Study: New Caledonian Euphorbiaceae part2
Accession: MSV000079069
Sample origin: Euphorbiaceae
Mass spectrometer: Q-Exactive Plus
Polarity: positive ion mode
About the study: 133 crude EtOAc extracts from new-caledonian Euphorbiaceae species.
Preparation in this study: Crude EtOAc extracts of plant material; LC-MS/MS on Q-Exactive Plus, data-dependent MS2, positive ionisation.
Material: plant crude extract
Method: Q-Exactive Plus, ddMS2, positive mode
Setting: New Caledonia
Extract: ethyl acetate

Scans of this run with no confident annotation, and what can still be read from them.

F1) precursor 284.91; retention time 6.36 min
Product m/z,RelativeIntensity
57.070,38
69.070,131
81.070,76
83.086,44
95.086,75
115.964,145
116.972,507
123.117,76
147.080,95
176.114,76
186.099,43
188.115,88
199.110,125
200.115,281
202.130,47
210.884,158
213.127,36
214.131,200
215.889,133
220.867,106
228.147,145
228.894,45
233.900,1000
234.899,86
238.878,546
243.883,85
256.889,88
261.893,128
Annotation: Reads as inorganic or metal-containing ion. Confidence 0.80.

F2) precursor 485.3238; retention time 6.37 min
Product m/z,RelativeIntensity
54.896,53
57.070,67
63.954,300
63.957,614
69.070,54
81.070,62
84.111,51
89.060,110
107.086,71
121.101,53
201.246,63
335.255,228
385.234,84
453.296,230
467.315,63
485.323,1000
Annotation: Fragments with one fitting formula: 107.086 C8H11+, 89.060 C4H9O2+, 81.070 C6H9+, 69.070 C5H9+, 57.070 C4H9+. Often a marker: 89.060 (polyethylene glycol unit); isomers are possible. Formula: undetermined. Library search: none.

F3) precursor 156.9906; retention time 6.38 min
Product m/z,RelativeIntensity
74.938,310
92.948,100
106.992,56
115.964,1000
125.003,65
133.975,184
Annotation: Reads as inorganic or metal-containing ion. Confidence 0.80.

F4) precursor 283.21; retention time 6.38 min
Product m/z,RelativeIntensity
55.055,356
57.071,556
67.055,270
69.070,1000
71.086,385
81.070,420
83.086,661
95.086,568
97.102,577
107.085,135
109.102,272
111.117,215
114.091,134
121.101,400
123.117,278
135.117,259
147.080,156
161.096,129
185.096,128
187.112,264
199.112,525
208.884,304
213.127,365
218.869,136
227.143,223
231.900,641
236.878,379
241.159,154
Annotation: Fragments with one fitting formula: 135.117 C10H15+, 123.117 C9H15+, 114.091 C6H12NO+, 109.102 C8H13+, 107.085 C8H11+, 97.102 C7H13+, 95.086 C7H11+, 83.086 C6H11+, 81.070 C6H9+, 71.086 C5H11+, 69.070 C5H9+, 67.055 C5H7+, 55.055 C4H7+. Formula: undetermined. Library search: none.

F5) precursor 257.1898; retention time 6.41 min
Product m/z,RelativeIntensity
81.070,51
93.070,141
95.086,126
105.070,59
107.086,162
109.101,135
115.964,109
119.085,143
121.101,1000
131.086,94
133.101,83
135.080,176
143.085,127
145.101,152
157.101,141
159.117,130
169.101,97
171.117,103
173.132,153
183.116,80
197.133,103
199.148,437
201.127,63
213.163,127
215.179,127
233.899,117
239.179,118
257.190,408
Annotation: Fragments with one fitting formula: 169.101 C13H13+, 159.117 C12H15+, 157.101 C12H13+, 145.101 C11H13+, 143.085 C11H11+, 131.086 C10H11+, 119.085 C9H11+, 109.101 C8H13+, 107.086 C8H11+, 105.070 C8H9+, 95.086 C7H11+, 93.070 C7H9+, 81.070 C6H9+. Formula: undetermined. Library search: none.

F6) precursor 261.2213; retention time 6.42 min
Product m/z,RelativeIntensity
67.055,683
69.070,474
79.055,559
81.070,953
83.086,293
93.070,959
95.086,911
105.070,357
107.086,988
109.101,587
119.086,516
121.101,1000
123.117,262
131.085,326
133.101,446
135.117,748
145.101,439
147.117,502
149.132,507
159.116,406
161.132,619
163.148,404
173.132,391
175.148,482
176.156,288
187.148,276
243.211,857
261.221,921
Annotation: Fragments with one fitting formula: 149.132 C11H17+, 147.117 C11H15+, 135.117 C10H15+, 133.101 C10H13+, 131.085 C10H11+, 123.117 C9H15+, 119.086 C9H11+, 109.101 C8H13+, 107.086 C8H11+, 105.070 C8H9+, 95.086 C7H11+, 93.070 C7H9+, 83.086 C6H11+, 81.070 C6H9+, 79.055 C6H7+, 69.070 C5H9+, 67.055 C5H7+. Formula: undetermined. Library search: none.

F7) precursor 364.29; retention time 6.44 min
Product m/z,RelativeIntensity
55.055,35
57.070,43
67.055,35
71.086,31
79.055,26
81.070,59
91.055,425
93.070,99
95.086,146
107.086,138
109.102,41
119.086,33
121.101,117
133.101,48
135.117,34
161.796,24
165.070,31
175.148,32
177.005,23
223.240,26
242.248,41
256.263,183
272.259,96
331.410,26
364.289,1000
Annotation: Fragments with one fitting formula: 135.117 C10H15+, 133.101 C10H13+, 119.086 C9H11+, 109.102 C8H13+, 107.086 C8H11+, 95.086 C7H11+, 93.070 C7H9+, 91.055 C7H7+, 81.070 C6H9+, 79.055 C6H7+, 71.086 C5H11+, 67.055 C5H7+, 57.070 C4H9+, 55.055 C4H7+. Often a marker: 91.055 (benzyl or tropylium); isomers are possible. Formula: undetermined. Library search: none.

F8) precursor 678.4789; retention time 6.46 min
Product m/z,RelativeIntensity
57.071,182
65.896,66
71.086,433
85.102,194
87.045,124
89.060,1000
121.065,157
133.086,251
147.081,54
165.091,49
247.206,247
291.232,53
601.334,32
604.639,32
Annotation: Fragments with one fitting formula: 133.086 C6H13O3+, 121.065 C8H9O+, 89.060 C4H9O2+, 87.045 C4H7O2+, 85.102 C6H13+, 71.086 C5H11+, 57.071 C4H9+. Often a marker: 133.086 (polyethylene glycol unit), 89.060 (polyethylene glycol unit); isomers are possible. Formula: undetermined. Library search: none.
